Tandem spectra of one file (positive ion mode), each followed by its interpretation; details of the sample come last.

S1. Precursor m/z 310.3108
x=69.0699 | ab=4 | annotation=C5H9+; x=83.0860 | ab=13 | annotation=C6H11+; x=86.0605 | ab=2 | annotation=C4H8NO+; x=95.0859 | ab=8 | annotation=C7H11+; x=97.1012 | ab=10 | annotation=C7H13+; x=109.1017 | ab=5 | annotation=C8H13+; x=111.1170 | ab=5 | annotation=C8H15+; x=125.0974 | ab=3; x=128.1074 | ab=4 | annotation=C7H14NO+; x=149.1326 | ab=4 | annotation=C11H17+; x=184.1690 | ab=2 | annotation=C11H22NO+; x=226.2170 | ab=3 | annotation=C14H28NO+ loss of C6H12; x=275.2729 | ab=8 | annotation=C20H35+ loss of H2O + NH3; x=293.2848 | ab=20 | annotation=C20H37O+ loss of NH3; x=310.3108 | ab=100 | annotation=precursor
Annotation: C20H40NO+; most likely C20H39NO as [M+H]+. No structure assigned. Estimated probability 0.83. Eluted at 975 s.

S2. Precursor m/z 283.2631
x=69.0697 | ab=32 | annotation=C5H9+; x=83.0858 | ab=87 | annotation=C6H11+; x=88.0762 | ab=53; x=95.0865 | ab=62 | annotation=C7H11+; x=97.1014 | ab=75 | annotation=C7H13+; x=107.0858 | ab=41 | annotation=C8H11+; x=121.1015 | ab=56 | annotation=C9H13+; x=125.0961 | ab=35 | annotation=C8H13O+; x=135.1166 | ab=54 | annotation=C10H15+; x=149.1321 | ab=47 | annotation=C11H17+; x=167.1431 | ab=34 | annotation=C11H19O+; x=191.1793 | ab=28; x=247.2419 | ab=100 | annotation=C18H31+ loss of 2 H2O; x=265.2534 | ab=75 | annotation=C18H33O+ loss of H2O
Annotation: C18H35O2+; most likely C18H34O2 as [M+H]+. No structure assigned. Estimated probability 0.84. Eluted at 961 s.

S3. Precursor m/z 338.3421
x=69.0699 | ab=7 | annotation=C5H9+; x=71.0857 | ab=3 | annotation=C5H11+; x=81.0699 | ab=7 | annotation=C6H9+; x=83.0856 | ab=15 | annotation=C6H11+; x=86.0602 | ab=3 | annotation=C4H8NO+; x=93.0701 | ab=6 | annotation=C7H9+; x=95.0856 | ab=9 | annotation=C7H11+; x=97.1014 | ab=13 | annotation=C7H13+; x=100.0758 | ab=6 | annotation=C5H10NO+; x=107.0856 | ab=5 | annotation=C8H11+; x=109.1014 | ab=4 | annotation=C8H13+; x=111.1170 | ab=5 | annotation=C8H15+; x=114.0917 | ab=6 | annotation=C6H12NO+; x=121.1014 | ab=5 | annotation=C9H13+; x=123.1170 | ab=2 | annotation=C9H15+; x=125.0964 | ab=3 | annotation=C8H13O+; x=128.1075 | ab=3 | annotation=C7H14NO+; x=135.1171 | ab=5 | annotation=C10H15+; x=139.1121 | ab=2 | annotation=C9H15O+; x=142.1235 | ab=2 | annotation=C8H16NO+; x=149.1329 | ab=3 | annotation=C11H17+; x=163.1488 | ab=2 | annotation=C12H19+; x=184.1696 | ab=2 | annotation=C11H22NO+; x=226.2169 | ab=2 | annotation=C14H28NO+; x=240.2332 | ab=2 | annotation=C15H30NO+ loss of C7H14; x=303.3047 | ab=7 | annotation=C22H39+ loss of H2O + NH3; x=321.3152 | ab=18 | annotation=C22H41O+ loss of NH3; x=338.3417 | ab=100 | annotation=precursor
Annotation: C22H44NO+; most likely C22H43NO as [M+H]+. No structure assigned. Likely class: Fatty Acyls. Estimated probability 0.95. Eluted at 1075 s.

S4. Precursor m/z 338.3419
x=69.0699 | ab=6 | annotation=C5H9+; x=71.0855 | ab=2 | annotation=C5H11+; x=81.0699 | ab=6 | annotation=C6H9+; x=83.0856 | ab=14 | annotation=C6H11+; x=85.1013 | ab=3 | annotation=C6H13+; x=93.0701 | ab=5 | annotation=C7H9+; x=95.0856 | ab=8 | annotation=C7H11+; x=97.1014 | ab=11 | annotation=C7H13+; x=100.0760 | ab=6 | annotation=C5H10NO+; x=107.0858 | ab=4 | annotation=C8H11+; x=109.1013 | ab=5 | annotation=C8H13+; x=111.1169 | ab=4 | annotation=C8H15+; x=114.0916 | ab=6 | annotation=C6H12NO+; x=121.1011 | ab=5 | annotation=C9H13+; x=123.1170 | ab=2 | annotation=C9H15+; x=125.0966 | ab=2 | annotation=C8H13O+; x=128.1070 | ab=3 | annotation=C7H14NO+; x=135.1171 | ab=5 | annotation=C10H15+; x=139.1115 | ab=2 | annotation=C9H15O+; x=149.1328 | ab=3 | annotation=C11H17+; x=156.1385 | ab=2 | annotation=C9H18NO+; x=170.1543 | ab=2 | annotation=C10H20NO+; x=212.2009 | ab=2 | annotation=C13H26NO+; x=226.2170 | ab=2 | annotation=C14H28NO+; x=240.2326 | ab=2 | annotation=C15H30NO+ loss of C7H14; x=303.3042 | ab=8 | annotation=C22H39+ loss of H2O + NH3; x=321.3150 | ab=19 | annotation=C22H41O+ loss of NH3; x=338.3413 | ab=100 | annotation=precursor
Annotation: C22H44NO+; most likely C22H43NO as [M+H]+. No structure assigned. Likely class: Fatty Acyls. Estimated probability 0.95. Eluted at 1076 s.

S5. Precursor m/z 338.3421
x=69.0700 | ab=6 | annotation=C5H9+; x=71.0855 | ab=2 | annotation=C5H11+; x=81.0701 | ab=7 | annotation=C6H9+; x=83.0858 | ab=15 | annotation=C6H11+; x=86.0604 | ab=4 | annotation=C4H8NO+; x=93.0702 | ab=5 | annotation=C7H9+; x=95.0857 | ab=9 | annotation=C7H11+; x=97.1016 | ab=13 | annotation=C7H13+; x=100.0760 | ab=7 | annotation=C5H10NO+; x=107.0860 | ab=5 | annotation=C8H11+; x=109.1015 | ab=5 | annotation=C8H13+; x=111.1169 | ab=5 | annotation=C8H15+; x=114.0918 | ab=6 | annotation=C6H12NO+; x=121.1016 | ab=5 | annotation=C9H13+; x=125.0966 | ab=3 | annotation=C8H13O+; x=135.1172 | ab=5 | annotation=C10H15+; x=139.1125 | ab=2 | annotation=C9H15O+; x=142.1235 | ab=2 | annotation=C8H16NO+; x=149.1329 | ab=3 | annotation=C11H17+; x=156.1384 | ab=2 | annotation=C9H18NO+; x=170.1548 | ab=2 | annotation=C10H20NO+; x=198.1858 | ab=2 | annotation=C12H24NO+; x=226.2174 | ab=2 | annotation=C14H28NO+; x=240.2323 | ab=2 | annotation=C15H30NO+ loss of C7H14; x=254.2479 | ab=2 | annotation=C16H32NO+ loss of C6H12; x=303.3053 | ab=7 | annotation=C22H39+ loss of H2O + NH3; x=321.3155 | ab=18 | annotation=C22H41O+ loss of NH3; x=338.3418 | ab=100 | annotation=precursor
Annotation: C22H44NO+; most likely C22H43NO as [M+H]+. No structure assigned. Estimated probability 0.94. Eluted at 1073 s.

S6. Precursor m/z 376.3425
x=81.0703 | ab=8 | annotation=C6H9+; x=95.0856 | ab=23 | annotation=C7H11+; x=109.1017 | ab=15 | annotation=C8H13+; x=123.1174 | ab=6 | annotation=C9H15+; x=267.2687 | ab=82 | annotation=C18H35O+; x=341.3057 | ab=100 | annotation=C21H41O3+ loss of H2O + NH3; x=359.3158 | ab=24 | annotation=C21H43O4+ loss of NH3
Annotation: Probably MG 18:0, C21H42O4, as [M+NH4]+. Estimated probability 0.74. Eluted at 976 s.

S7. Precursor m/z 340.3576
x=69.0701 | ab=2 | annotation=C5H9+; x=74.0599 | ab=3 | annotation=C3H8NO+; x=83.0860 | ab=4 | annotation=C6H11+; x=88.0759 | ab=16 | annotation=C4H10NO+; x=95.0856 | ab=3 | annotation=C7H11+; x=97.1016 | ab=4 | annotation=C7H13+; x=102.0916 | ab=11 | annotation=C5H12NO+; x=111.1174 | ab=2 | annotation=C8H15+; x=116.1079 | ab=4 | annotation=C6H14NO+; x=130.1225 | ab=1 | annotation=C7H16NO+; x=338.3419 | ab=12; x=340.3576 | ab=100 | annotation=precursor
Annotation: [M+H]+ of C22H45NO; a weak lead is Docosanamide, CCCCCCCCCCCCCCCCCCCCCC(N)=O or something close to it. Estimated probability 0.68. Eluted at 1139 s.
Structure candidates for C22H45NO [M+H]+, most likely first: Docosanamide, CCCCCCCCCCCCCCCCCCCCCC(N)=O, p=0.68 | not listed, p=0.32

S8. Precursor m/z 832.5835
x=86.0967 | ab=13 | annotation=C5H12N+; x=184.0740 | ab=100 | annotation=C5H15NO4P+; x=830.5687 | ab=5; x=832.5836 | ab=19 | annotation=precursor
Annotation: C48H83NO8P+; most likely C48H82NO8P as [M+H]+. No structure assigned. Estimated probability 0.92. Eluted at 1244 s.

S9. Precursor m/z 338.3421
x=69.0697 | ab=6 | annotation=C5H9+; x=71.0856 | ab=3 | annotation=C5H11+; x=79.0543 | ab=3 | annotation=C6H7+; x=81.0700 | ab=7 | annotation=C6H9+; x=83.0857 | ab=16 | annotation=C6H11+; x=86.0603 | ab=4 | annotation=C4H8NO+; x=93.0700 | ab=6 | annotation=C7H9+; x=95.0855 | ab=9 | annotation=C7H11+; x=97.1015 | ab=13 | annotation=C7H13+; x=100.0760 | ab=8 | annotation=C5H10NO+; x=107.0856 | ab=5 | annotation=C8H11+; x=109.1016 | ab=5 | annotation=C8H13+; x=111.0806 | ab=6 | annotation=C7H11O+; x=114.0919 | ab=6 | annotation=C6H12NO+; x=121.1014 | ab=6 | annotation=C9H13+; x=123.1172 | ab=2 | annotation=C9H15+; x=125.0967 | ab=3 | annotation=C8H13O+; x=128.1072 | ab=3 | annotation=C7H14NO+; x=135.1172 | ab=6 | annotation=C10H15+; x=149.1327 | ab=3 | annotation=C11H17+; x=156.1382 | ab=2 | annotation=C9H18NO+; x=184.1700 | ab=2 | annotation=C11H22NO+; x=212.2011 | ab=2 | annotation=C13H26NO+; x=226.2167 | ab=2 | annotation=C14H28NO+; x=240.2322 | ab=2 | annotation=C15H30NO+ loss of C7H14; x=303.3048 | ab=7 | annotation=C22H39+ loss of H2O + NH3; x=321.3154 | ab=19 | annotation=C22H41O+ loss of NH3; x=338.3418 | ab=100 | annotation=precursor
Annotation: C22H44NO+; most likely C22H43NO as [M+H]+. No structure assigned. Estimated probability 0.95. Eluted at 1088 s.

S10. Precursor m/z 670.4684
x=81.0700 | ab=5 | annotation=C6H9+; x=85.1014 | ab=7 | annotation=C6H13+; x=95.0862 | ab=8 | annotation=C7H11+; x=107.0861 | ab=6 | annotation=C8H11+; x=119.0859 | ab=100 | annotation=C9H11+; x=129.0550 | ab=9 | annotation=C6H9O3+; x=135.0808 | ab=17 | annotation=C9H11O+; x=239.2382 | ab=13; x=385.2955 | ab=23 | annotation=C22H41O5+; x=501.3572 | ab=8 | annotation=C31H49O5+; x=519.3674 | ab=27 | annotation=C31H51O6+; x=653.4419 | ab=20 | annotation=C40H61O7+ loss of NH3
Annotation: Best ion formula, uncertain: C40H64NO7+. Estimated probability 0.70. Eluted at 1145 s.
Structure candidates for C40H60O7 [M+NH4]+, most likely first: CCCCCCCCCCCCCCCC(=O)OCC(O)C1OC(c2ccc(C)c(C)c2)OC2COC(c3ccc(C)c(C)c3)OC21 (in silico), p=0.11 | CCCCCCCCCCCCCCCC(=O)OC(CO)C1OC(c2ccc(C)c(C)c2)OC2COC(c3ccc(C)c(C)c3)OC21 (in silico), p=0.03 | not listed, p=0.86

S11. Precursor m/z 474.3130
x=147.1167 | ab=4 | annotation=C11H15+; x=250.0633 | ab=84 | annotation=C12H13NO3P+; x=306.1262 | ab=100 | annotation=C16H21NO3P+; x=362.1886 | ab=61 | annotation=C20H29NO3P+; x=418.2505 | ab=49 | annotation=C24H37NO3P+ loss of C4H8; x=474.3134 | ab=63 | annotation=precursor
Annotation: Best ion formula, uncertain: C28H45NO3P+. Estimated probability 0.72. Eluted at 976 s.
Structure candidates for C28H44NO3P [M+H]+, most likely first: CC(C)(C)c1ccc(OP(N)(=O)Oc2ccc(C(C)(C)C)cc2C(C)(C)C)c(C(C)(C)C)c1 (in silico), p=0.18 | not listed, p=0.82

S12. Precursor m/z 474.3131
x=174.0320 | ab=4 | annotation=C6H9NO3P+; x=250.0632 | ab=84 | annotation=C12H13NO3P+; x=306.1259 | ab=100 | annotation=C16H21NO3P+; x=362.1886 | ab=63 | annotation=C20H29NO3P+; x=418.2508 | ab=50 | annotation=C24H37NO3P+ loss of C4H8; x=474.3134 | ab=64 | annotation=precursor
Annotation: Best ion formula, uncertain: C28H45NO3P+. Likely class: Benzene and substituted derivatives. Estimated probability 0.72. Eluted at 976 s.
Structure candidates for C28H44NO3P [M+H]+, most likely first: CC(C)(C)c1ccc(OP(N)(=O)Oc2ccc(C(C)(C)C)cc2C(C)(C)C)c(C(C)(C)C)c1 (in silico), p=0.18 | not listed, p=0.82

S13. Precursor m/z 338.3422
x=69.0699 | ab=9 | annotation=C5H9+; x=83.0857 | ab=19 | annotation=C6H11+; x=86.0601 | ab=6 | annotation=C4H8NO+; x=97.1016 | ab=23 | annotation=C7H13+; x=111.1172 | ab=9 | annotation=C8H15+; x=135.1176 | ab=8 | annotation=C10H15+; x=142.1223 | ab=4 | annotation=C8H16NO+; x=156.1383 | ab=3 | annotation=C9H18NO+; x=321.3154 | ab=19 | annotation=C22H41O+ loss of NH3; x=338.3421 | ab=100 | annotation=precursor
Annotation: C22H44NO+; most likely C22H43NO as [M+H]+. No structure assigned. Estimated probability 1.00. Eluted at 1134 s.

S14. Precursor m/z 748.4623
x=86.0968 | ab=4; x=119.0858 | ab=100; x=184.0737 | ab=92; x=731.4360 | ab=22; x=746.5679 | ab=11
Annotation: Mass differences fit NH3 to 731.4360. Candidate ion formulas, none certain: C41H66NO11+ 0.60. Under C41H66NO11+: peaks explained: 731.4360 C41H63O11+, 119.0858 C9H11+. Eluted at 1153 s.

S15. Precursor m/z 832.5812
x=86.0969 | ab=15 | annotation=C5H12N+; x=184.0737 | ab=100; x=649.5157 | ab=8; x=830.5681 | ab=4; x=832.5810 | ab=42 | annotation=precursor
Annotation: Best ion formula, uncertain: C46H84NNaO8P+. Estimated probability 0.70. Eluted at 1260 s.

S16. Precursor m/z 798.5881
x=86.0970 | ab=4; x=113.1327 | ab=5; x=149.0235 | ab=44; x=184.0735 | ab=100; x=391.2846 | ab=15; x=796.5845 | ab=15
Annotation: Best ion formula, uncertain: C45H83NO8P+. What was isolated is the M+2 isotope of that ion. Estimated probability 0.54. Eluted at 1083 s.

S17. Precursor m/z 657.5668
x=81.0701 | ab=9 | annotation=C6H9+; x=95.0859 | ab=15 | annotation=C7H11+; x=121.1014 | ab=8 | annotation=C9H13+; x=135.1167 | ab=6 | annotation=C10H15+; x=149.1332 | ab=5 | annotation=C11H17+; x=265.2533 | ab=17 | annotation=C18H33O+; x=339.2898 | ab=100 | annotation=C21H39O3+; x=603.5338 | ab=73 | annotation=C39H71O4+ loss of 3 H2O; x=639.5551 | ab=7 | annotation=C39H75O6+ loss of H2O
Annotation: Best ion formula, uncertain: C39H77O7+. Eluted at 1130 s.

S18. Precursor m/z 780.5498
x=86.0966 | ab=10 | annotation=C5H12N+; x=146.9818 | ab=32; x=184.0734 | ab=100 | annotation=C5H15NO4P+; x=227.2002 | ab=5 | annotation=C14H27O2+; x=471.4040 | ab=7 | annotation=C28H55O5+; x=780.5500 | ab=19 | annotation=precursor
Annotation: Best ion formula, uncertain: C44H79NO8P+. This scan alone may not settle the call. Estimated probability 0.72. Eluted at 1038 s.

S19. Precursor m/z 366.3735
x=69.0699 | ab=6 | annotation=C5H9+; x=83.0856 | ab=14 | annotation=C6H11+; x=95.0852 | ab=8 | annotation=C7H11+; x=97.1015 | ab=12 | annotation=C7H13+; x=107.0857 | ab=6 | annotation=C8H11+; x=111.1168 | ab=8 | annotation=C8H15+; x=128.1077 | ab=4 | annotation=C7H14NO+; x=149.1330 | ab=3 | annotation=C11H17+; x=349.3465 | ab=22 | annotation=C24H45O+ loss of NH3; x=366.3734 | ab=100 | annotation=precursor
Annotation: Tentatively the lipid FA 24:1 amide (C24H47NO, [M+H]+). Estimated probability 0.54. Eluted at 1139 s.

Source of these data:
Sample origin: Mus musculus
Acquired on: impact II
Preparation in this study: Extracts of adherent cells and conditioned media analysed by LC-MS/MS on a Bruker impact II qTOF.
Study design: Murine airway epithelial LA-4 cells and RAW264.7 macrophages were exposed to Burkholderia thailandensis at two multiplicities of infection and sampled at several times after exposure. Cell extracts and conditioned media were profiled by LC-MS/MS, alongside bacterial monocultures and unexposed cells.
Sample metadata: treatment: exposed to B. thailandensis; time: 0 h post exposure; material: conditioned medium; dose: MOI 200; strain: RAW264.7
Data set: Burkholderia thailandensis-exposed Murine Airway Epithelial and Murine Macrophage Cells and Monocultures
